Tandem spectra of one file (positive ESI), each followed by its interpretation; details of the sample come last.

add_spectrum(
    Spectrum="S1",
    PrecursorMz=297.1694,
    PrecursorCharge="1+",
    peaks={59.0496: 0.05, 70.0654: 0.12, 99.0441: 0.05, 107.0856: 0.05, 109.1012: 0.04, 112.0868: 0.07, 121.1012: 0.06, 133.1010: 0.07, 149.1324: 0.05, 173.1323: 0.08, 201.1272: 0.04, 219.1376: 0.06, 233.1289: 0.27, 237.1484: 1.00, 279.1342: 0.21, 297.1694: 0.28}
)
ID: Mass differences fit C2H4O2 to 237.1484. Small ions: 173.1323 C13H17+, 149.1324 C11H17+, 112.0868 C5H10N3+, 70.0654 C4H8N+. RT 218 s.

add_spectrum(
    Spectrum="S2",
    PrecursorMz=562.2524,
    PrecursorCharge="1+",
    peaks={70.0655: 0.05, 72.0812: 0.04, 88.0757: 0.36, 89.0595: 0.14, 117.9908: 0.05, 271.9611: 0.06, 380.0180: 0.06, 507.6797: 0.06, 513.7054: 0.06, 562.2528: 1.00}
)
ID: Likely formula C29H37N3O7 ([M+Na]+, ion C29H37N3NaO7+). Another ion of the same compound would help confirm this. RT 204 s.
Peak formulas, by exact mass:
  562.2528 = C29H37N3NaO7+ precursor
  117.9908 = C4HNNaO2+
  88.0757 = C4H10NO+
  72.0812 = C4H10N+
  70.0655 = C4H8N+

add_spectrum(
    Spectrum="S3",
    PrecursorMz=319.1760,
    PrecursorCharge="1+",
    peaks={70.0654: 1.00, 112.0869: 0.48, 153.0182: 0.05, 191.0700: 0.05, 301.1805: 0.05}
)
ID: Ranked ion formulas (unconfirmed): C16H23N4O3+ (score 0.19, explains 74%). Small ions: 112.0869 C5H10N3+, 70.0654 C4H8N+. RT 193 s.

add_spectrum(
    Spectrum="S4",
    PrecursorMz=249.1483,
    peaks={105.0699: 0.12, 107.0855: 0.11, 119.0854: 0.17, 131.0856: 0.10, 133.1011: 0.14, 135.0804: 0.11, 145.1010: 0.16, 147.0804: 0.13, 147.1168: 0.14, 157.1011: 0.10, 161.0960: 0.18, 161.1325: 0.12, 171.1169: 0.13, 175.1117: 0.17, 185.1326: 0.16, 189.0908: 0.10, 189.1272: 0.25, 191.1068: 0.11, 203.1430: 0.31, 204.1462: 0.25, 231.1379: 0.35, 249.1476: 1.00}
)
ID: Likely formula C15H20O3 ([M+H]+, ion C15H21O3+). RT 210 s.
Peak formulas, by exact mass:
  249.1476 = C15H21O3+ precursor
  231.1379 = C15H19O2+ (loss of H2O)
  203.1430 = C14H19O+ (loss of CH2O2)
  191.1068 = C12H15O2+ (loss of C3H6O)
  189.1272 = C13H17O+ (loss of C2H4O2)
  189.0908 = C12H13O2+ (loss of C3H8O)
  185.1326 = C14H17+ (loss of CH2O2 + H2O)
  175.1117 = C12H15O+ (loss of C3H6O2)
  171.1169 = C13H15+ (loss of C2H6O3)
  161.1325 = C12H17+ (loss of C3H4O3)
  161.0960 = C11H13O+ (loss of C4H8O2)
  157.1011 = C12H13+ (loss of C3H8O3)
  147.0804 = C10H11O+
  135.0804 = C9H11O+
  131.0856 = C10H11+
  119.0854 = C9H11+
  107.0855 = C8H11+
  105.0699 = C8H9+

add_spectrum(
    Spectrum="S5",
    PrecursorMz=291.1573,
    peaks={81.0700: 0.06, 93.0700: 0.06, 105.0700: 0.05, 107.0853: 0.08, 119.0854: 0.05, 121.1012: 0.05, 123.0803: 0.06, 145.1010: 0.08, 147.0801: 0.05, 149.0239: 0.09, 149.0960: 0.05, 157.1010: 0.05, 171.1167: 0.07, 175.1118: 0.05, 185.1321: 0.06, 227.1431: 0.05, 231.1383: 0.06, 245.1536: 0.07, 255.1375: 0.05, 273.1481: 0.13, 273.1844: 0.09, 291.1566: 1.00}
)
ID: Ion formula C15H24NaO4+; adduct and structure open. Another ion of the same compound would help confirm this. RT 201 s.
Peak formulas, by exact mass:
  291.1566 = C15H24NaO4+ precursor
  231.1383 = C15H19O2+ (loss of H5NaO2)
  185.1321 = C14H17+
  175.1118 = C12H15O+
  171.1167 = C13H15+
  157.1010 = C12H13+
  149.0960 = C10H13O+
  147.0801 = C10H11O+
  123.0803 = C8H11O+
  119.0854 = C9H11+
  107.0853 = C8H11+
  105.0700 = C8H9+
  93.0700 = C7H9+
  81.0700 = C6H9+

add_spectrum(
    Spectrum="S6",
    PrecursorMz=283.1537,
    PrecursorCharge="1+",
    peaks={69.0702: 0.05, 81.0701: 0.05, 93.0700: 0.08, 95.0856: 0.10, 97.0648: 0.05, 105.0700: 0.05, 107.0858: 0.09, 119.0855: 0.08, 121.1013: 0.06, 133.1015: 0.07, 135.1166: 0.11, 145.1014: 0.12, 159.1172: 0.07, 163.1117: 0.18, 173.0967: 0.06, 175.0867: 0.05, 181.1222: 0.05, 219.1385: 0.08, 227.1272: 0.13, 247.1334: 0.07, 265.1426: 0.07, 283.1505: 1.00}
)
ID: Mass differences fit H2O to 265.1426, 2 H2O to 247.1334, CH2O2 + H2O to 219.1385. Small ions: 163.1117 C11H15O+, 119.0855 C9H11+, 107.0858 C8H11+, 105.0700 C8H9+, 97.0648 C6H9O+, 95.0856 C7H11+, 93.0700 C7H9+, 81.0701 C6H9+, 69.0702 C5H9+. RT 193 s.

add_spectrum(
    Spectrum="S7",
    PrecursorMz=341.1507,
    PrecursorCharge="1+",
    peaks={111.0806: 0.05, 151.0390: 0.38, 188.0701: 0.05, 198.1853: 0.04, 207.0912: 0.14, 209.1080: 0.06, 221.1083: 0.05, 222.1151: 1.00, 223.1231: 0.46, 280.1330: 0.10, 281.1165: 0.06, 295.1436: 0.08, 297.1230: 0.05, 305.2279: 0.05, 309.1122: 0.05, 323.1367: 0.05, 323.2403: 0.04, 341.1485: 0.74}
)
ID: Ranked ion formulas (unconfirmed): C14H26N2NaO4S+ (score 0.08, explains 63%). RT 213 s.

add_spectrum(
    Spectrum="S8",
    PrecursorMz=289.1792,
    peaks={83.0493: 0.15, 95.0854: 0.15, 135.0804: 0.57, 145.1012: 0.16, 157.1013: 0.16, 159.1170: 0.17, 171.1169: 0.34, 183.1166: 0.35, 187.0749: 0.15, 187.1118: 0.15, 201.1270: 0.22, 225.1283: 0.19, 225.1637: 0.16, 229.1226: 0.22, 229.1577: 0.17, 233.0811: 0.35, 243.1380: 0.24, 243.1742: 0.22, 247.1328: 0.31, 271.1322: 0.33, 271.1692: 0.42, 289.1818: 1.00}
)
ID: Ion formula probably C18H25O3+. RT 218 s.
Peak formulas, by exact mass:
  289.1818 = C18H25O3+ precursor
  271.1692 = C18H23O2+ (loss of H2O)
  247.1328 = C15H19O3+ (loss of C3H6)
  243.1742 = C17H23O+ (loss of CH2O2)
  243.1380 = C16H19O2+ (loss of C2H6O)
  229.1577 = C16H21O+ (loss of C2H4O2)
  229.1226 = C15H17O2+ (loss of C3H8O)
  225.1637 = C17H21+ (loss of CH2O2 + H2O)
  225.1283 = C16H17O+ (loss of C2H8O2)
  201.1270 = C14H17O+ (loss of C4H8O2)
  187.1118 = C13H15O+
  187.0749 = C12H11O2+
  183.1166 = C14H15+
  171.1169 = C13H15+
  157.1013 = C12H13+
  135.0804 = C9H11O+
  95.0854 = C7H11+
  83.0493 = C5H7O+

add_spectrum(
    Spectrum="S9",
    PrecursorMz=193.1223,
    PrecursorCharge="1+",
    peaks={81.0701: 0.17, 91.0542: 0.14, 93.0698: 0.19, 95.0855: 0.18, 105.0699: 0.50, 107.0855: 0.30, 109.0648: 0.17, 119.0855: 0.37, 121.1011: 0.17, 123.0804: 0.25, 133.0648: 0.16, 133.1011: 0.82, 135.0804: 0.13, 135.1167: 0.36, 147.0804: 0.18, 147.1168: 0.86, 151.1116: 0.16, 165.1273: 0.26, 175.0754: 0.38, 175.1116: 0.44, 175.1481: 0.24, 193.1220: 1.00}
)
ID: [M+H-H2O]+ of C12H18O3; probably Jasmonic acid, CCC=CCC1C(=O)CCC1CC(=O)O or a near isomer. RT 219 s.
Peak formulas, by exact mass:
  193.1220 = C12H17O2+ precursor
  175.1116 = C12H15O+ (loss of H2O)
  165.1273 = C11H17O+ (loss of CO)
  151.1116 = C10H15O+ (loss of C2H2O)
  147.0804 = C10H11O+ (loss of C2H6O)
  135.0804 = C9H11O+ (loss of C3H6O)
  133.0648 = C9H9O+ (loss of C3H8O)
  123.0804 = C8H11O+ (loss of C4H6O)
  119.0855 = C9H11+ (loss of C3H6O2)
  109.0648 = C7H9O+ (loss of C5H8O)
  107.0855 = C8H11+ (loss of C4H6O2)
  105.0699 = C8H9+ (loss of C4H8O2)
  95.0855 = C7H11+ (loss of C5H6O2)
  93.0698 = C7H9+
  91.0542 = C7H7+
  81.0701 = C6H9+
Candidates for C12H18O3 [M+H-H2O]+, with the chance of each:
  Jasmonic acid, CCC=CCC1C(=O)CCC1CC(=O)O, p=0.22
  not listed, p=0.78

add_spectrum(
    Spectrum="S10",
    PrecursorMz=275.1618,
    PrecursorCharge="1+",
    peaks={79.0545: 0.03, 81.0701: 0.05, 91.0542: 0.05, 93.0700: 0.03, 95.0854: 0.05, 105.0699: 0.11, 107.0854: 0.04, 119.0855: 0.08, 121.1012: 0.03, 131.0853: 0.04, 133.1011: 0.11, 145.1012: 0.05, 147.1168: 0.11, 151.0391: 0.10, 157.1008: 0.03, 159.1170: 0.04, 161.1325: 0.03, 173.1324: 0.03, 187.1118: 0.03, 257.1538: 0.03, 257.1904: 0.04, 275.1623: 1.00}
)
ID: Likely formula C15H24O3 ([M+Na]+, ion C15H24NaO3+). Another ion of the same compound would help confirm this. RT 220 s.
Peak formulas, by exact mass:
  275.1623 = C15H24NaO3+ precursor
  187.1118 = C13H15O+ (loss of C2H9NaO2)
  173.1324 = C13H17+
  161.1325 = C12H17+
  157.1008 = C12H13+
  131.0853 = C10H11+
  119.0855 = C9H11+
  107.0854 = C8H11+
  105.0699 = C8H9+
  95.0854 = C7H11+
  93.0700 = C7H9+
  91.0542 = C7H7+
  81.0701 = C6H9+
  79.0545 = C6H7+

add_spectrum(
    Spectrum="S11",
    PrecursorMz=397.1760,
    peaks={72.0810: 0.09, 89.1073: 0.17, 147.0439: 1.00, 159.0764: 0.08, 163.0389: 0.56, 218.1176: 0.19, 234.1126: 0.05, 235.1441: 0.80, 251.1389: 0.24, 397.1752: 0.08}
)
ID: Likely O=C(C=Cc1ccc(O)cc1)NCCCCNC(=O)C=Cc1ccc(O)c(O)c1 (C22H24N2O5, [M+H]+). RT 208 s.
Peak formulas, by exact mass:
  397.1752 = C22H25N2O5+ precursor
  251.1389 = C13H19N2O3+
  235.1441 = C13H19N2O2+
  234.1126 = C13H16NO3+
  218.1176 = C13H16NO2+
  163.0389 = C9H7O3+ caffeoyl acylium
  159.0764 = C6H11N2O3+
  147.0439 = C9H7O2+ coumaroyl acylium
  89.1073 = C4H13N2+
  72.0810 = C4H10N+
Candidates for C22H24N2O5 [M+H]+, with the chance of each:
  O=C(C=Cc1ccc(O)cc1)NCCCCNC(=O)C=Cc1ccc(O)c(O)c1, p=0.75
  not listed, p=0.25

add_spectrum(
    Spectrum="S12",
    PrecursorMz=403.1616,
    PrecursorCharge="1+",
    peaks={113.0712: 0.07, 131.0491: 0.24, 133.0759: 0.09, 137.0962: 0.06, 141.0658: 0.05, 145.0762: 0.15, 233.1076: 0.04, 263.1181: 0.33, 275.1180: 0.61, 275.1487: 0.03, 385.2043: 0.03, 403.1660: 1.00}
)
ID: Ranked ion formulas (unconfirmed): C19H23N4O6+ (score 0.32, explains 94%). Small ions: 145.0762 C9H9N2+, 141.0658 C6H9N2O2+, 137.0962 C9H13O+, 133.0759 C8H9N2+, 113.0712 C5H9N2O+. RT 217 s.

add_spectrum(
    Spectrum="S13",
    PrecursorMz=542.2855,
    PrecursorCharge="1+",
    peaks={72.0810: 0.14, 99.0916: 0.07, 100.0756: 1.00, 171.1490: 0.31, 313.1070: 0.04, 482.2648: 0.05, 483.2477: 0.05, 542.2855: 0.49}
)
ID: Likely formula C29H39N3O7 ([M+H]+, ion C29H40N3O7+). RT 198 s.
Peak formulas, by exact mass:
  542.2855 = C29H40N3O7+ precursor
  483.2477 = C27H35N2O6+ (loss of C2H5NO)
  482.2648 = C27H36N3O5+ (loss of C2H4O2)
  313.1070 = C18H17O5+
  171.1490 = C9H19N2O+
  100.0756 = C5H10NO+
  99.0916 = C5H11N2+
  72.0810 = C4H10N+

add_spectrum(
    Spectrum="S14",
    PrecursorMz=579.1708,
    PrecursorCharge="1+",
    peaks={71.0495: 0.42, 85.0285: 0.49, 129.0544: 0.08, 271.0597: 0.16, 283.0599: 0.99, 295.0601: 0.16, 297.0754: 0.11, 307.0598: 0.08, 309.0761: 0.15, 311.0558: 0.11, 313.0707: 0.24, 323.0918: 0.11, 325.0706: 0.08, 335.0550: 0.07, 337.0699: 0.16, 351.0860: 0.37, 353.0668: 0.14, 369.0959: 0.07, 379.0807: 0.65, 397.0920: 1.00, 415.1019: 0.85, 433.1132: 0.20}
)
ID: [M+H]+ of C27H30O14; a weak lead is isovitexin 2''-O-rhamnoside, CC1OC(OC2C(c3c(O)cc4oc(-c5ccc(O)cc5)cc(=O)c4c3O)OC(CO)C(O)C2O)C(O)C(O)C1O or something close to it. RT 212 s.
Peak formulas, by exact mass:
  433.1132 = C21H21O10+
  415.1019 = C21H19O9+
  397.0920 = C21H17O8+
  369.0959 = C20H17O7+
  351.0860 = C20H15O6+
  337.0699 = C19H13O6+
  325.0706 = C18H13O6+
  323.0918 = C19H15O5+
  313.0707 = C17H13O6+
  311.0558 = C17H11O6+
  309.0761 = C18H13O5+
  307.0598 = C18H11O5+
  297.0754 = C17H13O5+
  295.0601 = C17H11O5+
  283.0599 = C16H11O5+
  271.0597 = C15H11O5+
  129.0544 = C6H9O3+
  85.0285 = C4H5O2+
  71.0495 = C4H7O+

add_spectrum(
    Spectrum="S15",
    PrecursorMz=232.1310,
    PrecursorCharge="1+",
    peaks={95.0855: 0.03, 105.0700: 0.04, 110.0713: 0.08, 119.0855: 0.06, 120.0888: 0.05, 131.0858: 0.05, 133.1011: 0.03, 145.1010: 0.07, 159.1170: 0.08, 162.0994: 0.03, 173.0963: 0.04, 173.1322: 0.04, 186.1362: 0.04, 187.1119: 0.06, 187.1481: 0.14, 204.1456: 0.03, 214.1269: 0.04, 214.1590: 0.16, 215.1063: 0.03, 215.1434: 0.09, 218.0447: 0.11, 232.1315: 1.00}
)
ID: Ion formula probably C12H19NNaO2+. Another ion of the same compound would help confirm this. RT 215 s.

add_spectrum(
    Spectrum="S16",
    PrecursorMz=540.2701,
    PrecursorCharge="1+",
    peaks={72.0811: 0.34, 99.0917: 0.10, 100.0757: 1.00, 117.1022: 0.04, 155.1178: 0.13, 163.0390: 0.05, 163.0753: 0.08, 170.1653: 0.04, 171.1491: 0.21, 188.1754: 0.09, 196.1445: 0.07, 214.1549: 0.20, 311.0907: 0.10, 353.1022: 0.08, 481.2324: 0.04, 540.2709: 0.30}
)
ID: Likely formula C29H37N3O7 ([M+H]+, ion C29H38N3O7+). RT 222 s.
Peak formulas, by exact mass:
  540.2709 = C29H38N3O7+ precursor
  481.2324 = C27H33N2O6+ (loss of C2H5NO)
  353.1022 = C20H17O6+
  311.0907 = C18H15O5+
  214.1549 = C10H20N3O2+
  196.1445 = C10H18N3O+
  188.1754 = C9H22N3O+
  171.1491 = C9H19N2O+
  170.1653 = C9H20N3+
  163.0753 = C10H11O2+
  163.0390 = C9H7O3+
  155.1178 = C8H15N2O+
  117.1022 = C5H13N2O+
  100.0757 = C5H10NO+
  99.0917 = C5H11N2+
  72.0811 = C4H10N+

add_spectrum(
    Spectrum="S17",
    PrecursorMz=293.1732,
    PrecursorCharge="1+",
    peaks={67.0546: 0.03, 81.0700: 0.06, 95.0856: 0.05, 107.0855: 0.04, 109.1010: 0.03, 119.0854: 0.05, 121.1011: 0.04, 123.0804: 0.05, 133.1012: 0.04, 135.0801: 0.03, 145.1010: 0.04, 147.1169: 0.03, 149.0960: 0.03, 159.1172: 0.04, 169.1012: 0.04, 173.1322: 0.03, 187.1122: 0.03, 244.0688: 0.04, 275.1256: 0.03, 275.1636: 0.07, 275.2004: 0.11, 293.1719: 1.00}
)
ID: Mass differences fit H2O to 275.1636. Small ions: 173.1322 C13H17+, 149.0960 C10H13O+, 135.0801 C9H11O+, 123.0804 C8H11O+, 119.0854 C9H11+, 109.1010 C8H13+, 107.0855 C8H11+, 95.0856 C7H11+, 81.0700 C6H9+, 67.0546 C5H7+. RT 212 s.

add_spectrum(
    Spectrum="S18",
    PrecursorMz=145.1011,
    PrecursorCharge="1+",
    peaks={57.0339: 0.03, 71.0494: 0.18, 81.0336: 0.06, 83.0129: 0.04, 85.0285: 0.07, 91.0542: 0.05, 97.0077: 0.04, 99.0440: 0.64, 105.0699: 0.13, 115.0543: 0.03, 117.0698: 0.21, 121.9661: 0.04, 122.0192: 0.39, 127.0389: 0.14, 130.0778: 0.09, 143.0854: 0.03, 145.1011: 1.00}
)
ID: Ion formula probably C11H13+. RT 199 s.

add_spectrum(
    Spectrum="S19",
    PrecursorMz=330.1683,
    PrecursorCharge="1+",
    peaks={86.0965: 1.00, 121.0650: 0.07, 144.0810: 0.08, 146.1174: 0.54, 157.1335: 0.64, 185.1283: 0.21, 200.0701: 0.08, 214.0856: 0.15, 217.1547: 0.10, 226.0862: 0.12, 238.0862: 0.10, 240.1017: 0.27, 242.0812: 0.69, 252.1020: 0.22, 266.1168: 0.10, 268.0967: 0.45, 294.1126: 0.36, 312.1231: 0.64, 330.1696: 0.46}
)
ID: Ion formula C17H25NNaO4+; adduct and structure open. Another ion of the same compound would help confirm this. RT 196 s.

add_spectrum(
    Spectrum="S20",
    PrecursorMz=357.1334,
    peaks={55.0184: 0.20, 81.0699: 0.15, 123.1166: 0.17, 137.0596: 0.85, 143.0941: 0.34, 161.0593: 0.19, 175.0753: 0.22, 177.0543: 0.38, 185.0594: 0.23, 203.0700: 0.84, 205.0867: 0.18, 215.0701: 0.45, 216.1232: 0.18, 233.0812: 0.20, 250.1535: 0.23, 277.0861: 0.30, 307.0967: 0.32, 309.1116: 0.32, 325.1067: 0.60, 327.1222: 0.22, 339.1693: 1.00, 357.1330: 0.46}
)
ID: Likely formula C20H20O6 ([M+H]+, ion C20H21O6+). RT 197 s.
Peak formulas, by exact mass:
  357.1330 = C20H21O6+ precursor
  327.1222 = C19H19O5+ (loss of CH2O)
  325.1067 = C19H17O5+ (loss of CH4O)
  309.1116 = C19H17O4+ (loss of CH4O2)
  307.0967 = C19H15O4+ (loss of CH6O2)
  277.0861 = C18H13O3+ (loss of C2H8O3)
  233.0812 = C13H13O4+
  215.0701 = C13H11O3+
  205.0867 = C12H13O3+
  203.0700 = C12H11O3+
  185.0594 = C12H9O2+
  177.0543 = C10H9O3+
  175.0753 = C11H11O2+
  161.0593 = C10H9O2+
  137.0596 = C8H9O2+
  123.1166 = C9H15+
  81.0699 = C6H9+
  55.0184 = C3H3O+
Candidates, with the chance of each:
  Balanophonin, COc1cc(C2Oc3c(OC)cc(C=CC=O)cc3C2CO)ccc1O as [M+H]+, p=0.22
  COc1cc(C2Oc3c(OC)ccc(C=CC=O)c3C2CO)ccc1O as [M+H]+, p=0.05
  4alpha-hydroxypinoresinol, COc1cc(C2OC(O)C3C(c4ccc(O)c(OC)c4)OCC23)ccc1O as [M+H-H2O]+, p=0.04
  not listed, p=0.69

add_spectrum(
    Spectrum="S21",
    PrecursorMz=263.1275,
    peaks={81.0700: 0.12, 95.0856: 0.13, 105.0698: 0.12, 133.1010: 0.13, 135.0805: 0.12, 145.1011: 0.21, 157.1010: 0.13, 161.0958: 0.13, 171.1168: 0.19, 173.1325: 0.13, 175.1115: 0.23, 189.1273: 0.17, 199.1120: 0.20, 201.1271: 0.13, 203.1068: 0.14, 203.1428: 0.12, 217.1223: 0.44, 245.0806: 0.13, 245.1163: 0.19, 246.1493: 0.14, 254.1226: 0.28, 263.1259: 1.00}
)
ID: Mass differences fit H2O to 245.1163, CH2O2 to 217.1223, CH2O2 + H2O to 199.1120, C2H2O3 to 189.1273. Small ions: 173.1325 C13H17+, 171.1168 C13H15+, 157.1010 C12H13+, 135.0805 C9H11O+, 105.0698 C8H9+, 95.0856 C7H11+, 81.0700 C6H9+. RT 202 s.

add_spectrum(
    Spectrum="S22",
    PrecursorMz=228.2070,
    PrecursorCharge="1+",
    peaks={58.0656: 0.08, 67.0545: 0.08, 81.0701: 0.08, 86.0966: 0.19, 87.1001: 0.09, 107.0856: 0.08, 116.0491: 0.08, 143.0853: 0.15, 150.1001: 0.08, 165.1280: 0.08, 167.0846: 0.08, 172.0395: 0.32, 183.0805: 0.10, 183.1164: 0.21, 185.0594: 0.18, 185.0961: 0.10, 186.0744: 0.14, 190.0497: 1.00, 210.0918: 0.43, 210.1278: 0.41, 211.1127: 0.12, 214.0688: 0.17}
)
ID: Small ions: 86.0966 C5H12N+, 81.0701 C6H9+, 67.0545 C5H7+. RT 203 s.

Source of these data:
Source given for the study: environmental samples
Acquired on: Q Exactive
Study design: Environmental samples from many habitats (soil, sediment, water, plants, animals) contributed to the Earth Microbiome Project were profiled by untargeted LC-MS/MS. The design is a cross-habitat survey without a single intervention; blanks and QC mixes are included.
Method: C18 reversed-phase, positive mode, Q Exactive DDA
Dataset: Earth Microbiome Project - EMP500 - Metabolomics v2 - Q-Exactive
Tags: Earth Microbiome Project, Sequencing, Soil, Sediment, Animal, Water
